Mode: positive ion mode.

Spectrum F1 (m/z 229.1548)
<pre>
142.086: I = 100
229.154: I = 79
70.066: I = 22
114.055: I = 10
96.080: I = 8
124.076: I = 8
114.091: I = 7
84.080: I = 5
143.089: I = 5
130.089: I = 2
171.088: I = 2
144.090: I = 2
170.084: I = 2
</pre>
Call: [M]+ of C11H21N2O3; best candidate, uncertain: Tmap, CC(C(=O)N1CCCC1C(=O)[O-])[N+](C)(C)C. (p = 0.67). RT 20 s.
Structure candidates, most likely first: 67% Tmap, CC(C(=O)N1CCCC1C(=O)[O-])[N+](C)(C)C as [M]+; 3% C[N+](C)(C)CCC(=O)N1CCCC1C(=O)O as [M]+ (in silico); 30% something else

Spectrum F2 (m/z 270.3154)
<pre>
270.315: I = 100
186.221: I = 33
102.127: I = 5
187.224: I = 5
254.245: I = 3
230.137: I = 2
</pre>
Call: Best ion formula, uncertain: C18H40N+. (p = 0.80). RT 728 s.

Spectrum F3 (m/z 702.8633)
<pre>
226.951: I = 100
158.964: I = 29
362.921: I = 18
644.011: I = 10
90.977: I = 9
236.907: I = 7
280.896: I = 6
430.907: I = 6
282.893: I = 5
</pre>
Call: Probably not a sample metabolite as such: salt cluster ion, C7H14O21P2Na9+. (p = 0.82). RT 730 s.

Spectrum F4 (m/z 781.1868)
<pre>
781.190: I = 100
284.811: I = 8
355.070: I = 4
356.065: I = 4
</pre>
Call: Likely siloxane background ion. A better scan would help confirm this. (p = 0.93). RT 606 s.

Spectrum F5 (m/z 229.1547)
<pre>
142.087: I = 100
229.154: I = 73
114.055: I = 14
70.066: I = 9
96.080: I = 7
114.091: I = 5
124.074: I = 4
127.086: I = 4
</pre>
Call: [M]+ of C11H21N2O3; best candidate, uncertain: Tmap, CC(C(=O)N1CCCC1C(=O)[O-])[N+](C)(C)C. (p = 0.68). RT 25 s.
Structure candidates, most likely first: 68% Tmap, CC(C(=O)N1CCCC1C(=O)[O-])[N+](C)(C)C as [M]+; 3% C[N+](C)(C)CCC(=O)N1CCCC1C(=O)O as [M]+ (in silico); 29% something else

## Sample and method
Source: Homo sapiens
MS platform: maXis
Method: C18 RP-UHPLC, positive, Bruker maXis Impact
Clinical group: pregnant
Material: urine
Treatment: before probiotic supplement
Project: Seed - Probiotic Supplement During Pregnancy
Keywords: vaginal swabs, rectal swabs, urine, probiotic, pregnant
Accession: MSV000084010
